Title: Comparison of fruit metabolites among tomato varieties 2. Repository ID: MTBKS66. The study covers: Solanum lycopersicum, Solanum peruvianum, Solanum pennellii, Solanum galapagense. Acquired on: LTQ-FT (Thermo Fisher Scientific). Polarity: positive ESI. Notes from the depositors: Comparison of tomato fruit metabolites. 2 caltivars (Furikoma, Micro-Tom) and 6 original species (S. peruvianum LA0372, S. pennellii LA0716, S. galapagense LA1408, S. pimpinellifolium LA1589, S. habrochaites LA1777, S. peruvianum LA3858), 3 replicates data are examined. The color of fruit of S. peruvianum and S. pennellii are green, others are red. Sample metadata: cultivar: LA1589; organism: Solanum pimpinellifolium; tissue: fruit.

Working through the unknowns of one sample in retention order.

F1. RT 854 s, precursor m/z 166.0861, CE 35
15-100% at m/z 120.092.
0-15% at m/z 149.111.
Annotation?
Best ion formula, uncertain: C9H12NO2+. Some main peaks are unassigned, so the spectrum may be mixed.

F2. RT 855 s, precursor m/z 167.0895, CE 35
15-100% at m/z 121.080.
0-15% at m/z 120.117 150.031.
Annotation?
Composition C9H12NO2+; not identified further. The selected precursor is its M+1 isotope peak.

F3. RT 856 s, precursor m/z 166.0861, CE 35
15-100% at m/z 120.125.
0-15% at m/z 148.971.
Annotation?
Best ion formula, uncertain: C9H12NO2+. A better scan would help confirm this. Some main peaks are unassigned, so the spectrum may be mixed.

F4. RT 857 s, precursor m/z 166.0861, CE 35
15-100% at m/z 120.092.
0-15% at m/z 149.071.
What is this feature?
Best ion formula, uncertain: C9H12NO2+. A better scan would help confirm this.

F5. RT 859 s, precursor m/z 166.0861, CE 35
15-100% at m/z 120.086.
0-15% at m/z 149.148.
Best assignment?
Composition C9H12NO2+; not identified further. A better scan would help confirm this. Some main peaks are unassigned, so the spectrum may be mixed.

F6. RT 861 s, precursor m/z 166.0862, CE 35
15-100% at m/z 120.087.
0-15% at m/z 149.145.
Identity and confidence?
Composition C9H12NO2+; not identified further. A better scan would help confirm this. Some main peaks are unassigned, so the spectrum may be mixed.

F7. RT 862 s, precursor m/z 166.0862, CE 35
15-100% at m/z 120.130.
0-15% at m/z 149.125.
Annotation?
Best ion formula, uncertain: C9H12NO2+. A better scan would help confirm this. Some main peaks are unassigned, so the spectrum may be mixed.

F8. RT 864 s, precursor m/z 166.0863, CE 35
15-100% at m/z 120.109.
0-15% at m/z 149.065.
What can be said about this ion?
Best ion formula, uncertain: C9H12NO2+. A better scan would help confirm this. Some main peaks are unassigned, so the spectrum may be mixed.

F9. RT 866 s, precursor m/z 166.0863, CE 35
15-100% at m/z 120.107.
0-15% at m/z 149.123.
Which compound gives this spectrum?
Best ion formula, uncertain: C9H12NO2+. Some main peaks are unassigned, so the spectrum may be mixed.

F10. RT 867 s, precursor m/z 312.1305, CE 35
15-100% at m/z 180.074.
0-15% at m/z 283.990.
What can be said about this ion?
Best ion formula, uncertain: C12H18N5O5+. A better scan would help confirm this.
Candidates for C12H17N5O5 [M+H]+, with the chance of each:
  N2,N2-Dimethylguanosine, CN(C)c1nc2c(ncn2C2OC(CO)C(O)C2O)c(=O)[nH]1 (0.26)
  OCCNc1ncnc2c1ncn2C1OC(CO)C(O)C1O (0.04)
  CCNc1nc2c(ncn2C2OC(CO)C(O)C2O)c(=O)[nH]1 (0.03)
  other (0.67)

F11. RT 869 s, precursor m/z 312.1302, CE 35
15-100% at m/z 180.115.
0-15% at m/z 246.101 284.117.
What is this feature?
Best ion formula, uncertain: C12H18N5O5+. A better scan would help confirm this.
Candidates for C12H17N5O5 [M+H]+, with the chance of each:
  N2,N2-Dimethylguanosine, CN(C)c1nc2c(ncn2C2OC(CO)C(O)C2O)c(=O)[nH]1 (0.26)
  OCCNc1ncnc2c1ncn2C1OC(CO)C(O)C1O (0.04)
  CCNc1nc2c(ncn2C2OC(CO)C(O)C2O)c(=O)[nH]1 (0.03)
  other (0.67)

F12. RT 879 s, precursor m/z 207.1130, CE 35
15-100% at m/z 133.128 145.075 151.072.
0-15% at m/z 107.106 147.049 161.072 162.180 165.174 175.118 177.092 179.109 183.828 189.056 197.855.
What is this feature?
Best ion formula, uncertain: C11H15N2O2+. This ion alone may not settle the call. Some main peaks are unassigned, so the spectrum may be mixed.

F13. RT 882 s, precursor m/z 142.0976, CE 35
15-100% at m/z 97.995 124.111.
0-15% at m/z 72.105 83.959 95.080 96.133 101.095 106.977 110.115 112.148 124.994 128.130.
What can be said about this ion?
Best ion formula, uncertain: C6H12N3O+. A better scan would help confirm this. Some main peaks are unassigned, so the spectrum may be mixed.

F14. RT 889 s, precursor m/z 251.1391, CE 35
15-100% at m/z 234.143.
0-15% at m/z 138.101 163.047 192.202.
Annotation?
Best ion formula, uncertain: C13H19N2O3+. A better scan would help confirm this. Some main peaks are unassigned, so the spectrum may be mixed.

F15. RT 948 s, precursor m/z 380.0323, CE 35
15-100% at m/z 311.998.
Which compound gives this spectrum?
Reads as inorganic or metal-containing ion. A better scan would help confirm this.

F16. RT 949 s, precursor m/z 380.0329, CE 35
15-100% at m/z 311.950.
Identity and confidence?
Reads as inorganic or metal-containing ion. A better scan would help confirm this.

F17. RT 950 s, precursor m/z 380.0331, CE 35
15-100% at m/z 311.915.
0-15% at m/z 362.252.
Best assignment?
Reads as inorganic or metal-containing ion. A better scan would help confirm this.

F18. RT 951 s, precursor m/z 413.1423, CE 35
15-100% at m/z 281.112.
0-15% at m/z 162.096 268.087 [C6H14N5O7+].
Which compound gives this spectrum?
Tentatively N6-Threonylcarbamoyladenosine, CC(O)C(NC(=O)Nc1ncnc2c1ncn2C1OC(CO)C(O)C1O)C(=O)O (C15H20N6O8, [M+H]+). A better scan would help confirm this.
Candidates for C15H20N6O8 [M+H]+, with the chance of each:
  N6-Threonylcarbamoyladenosine, CC(O)C(NC(=O)Nc1ncnc2c1ncn2C1OC(CO)C(O)C1O)C(=O)O (0.55)
  other (0.45)

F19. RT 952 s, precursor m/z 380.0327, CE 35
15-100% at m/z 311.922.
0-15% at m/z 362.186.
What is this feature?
Reads as inorganic or metal-containing ion. A better scan would help confirm this.

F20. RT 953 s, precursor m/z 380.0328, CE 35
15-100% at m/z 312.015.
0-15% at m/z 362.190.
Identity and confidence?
Reads as inorganic or metal-containing ion. A better scan would help confirm this.

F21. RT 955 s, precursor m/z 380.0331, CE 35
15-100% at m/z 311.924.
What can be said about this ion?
Reads as inorganic or metal-containing ion. A better scan would help confirm this.

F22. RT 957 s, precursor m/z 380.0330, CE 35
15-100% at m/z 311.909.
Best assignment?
Reads as inorganic or metal-containing ion. A better scan would help confirm this.

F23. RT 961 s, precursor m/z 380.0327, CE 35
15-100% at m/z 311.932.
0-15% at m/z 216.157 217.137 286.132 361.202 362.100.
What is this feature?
Reads as inorganic or metal-containing ion.

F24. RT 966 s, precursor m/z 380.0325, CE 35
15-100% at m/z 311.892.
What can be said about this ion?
Reads as inorganic or metal-containing ion. A better scan would help confirm this.

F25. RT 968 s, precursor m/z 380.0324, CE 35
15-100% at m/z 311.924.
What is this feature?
Reads as inorganic or metal-containing ion. A better scan would help confirm this.

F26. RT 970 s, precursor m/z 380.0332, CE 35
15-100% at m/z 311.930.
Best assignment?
Reads as inorganic or metal-containing ion. A better scan would help confirm this.

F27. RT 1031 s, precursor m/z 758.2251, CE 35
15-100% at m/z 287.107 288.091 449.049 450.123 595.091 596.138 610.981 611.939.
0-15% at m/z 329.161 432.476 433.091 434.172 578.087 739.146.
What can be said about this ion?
Best ion formula, uncertain: C33H41O20+. The selected precursor is its M+1 isotope peak.

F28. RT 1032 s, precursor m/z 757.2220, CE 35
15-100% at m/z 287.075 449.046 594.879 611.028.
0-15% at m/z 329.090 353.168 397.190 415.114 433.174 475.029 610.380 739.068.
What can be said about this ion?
Composition C33H41O20+; not identified further. A better scan would help confirm this. Some main peaks are unassigned, so the spectrum may be mixed.

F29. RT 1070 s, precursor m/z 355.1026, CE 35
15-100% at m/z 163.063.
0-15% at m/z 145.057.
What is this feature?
Composition C16H19O9+; not identified further. A better scan would help confirm this. Some main peaks are unassigned, so the spectrum may be mixed.
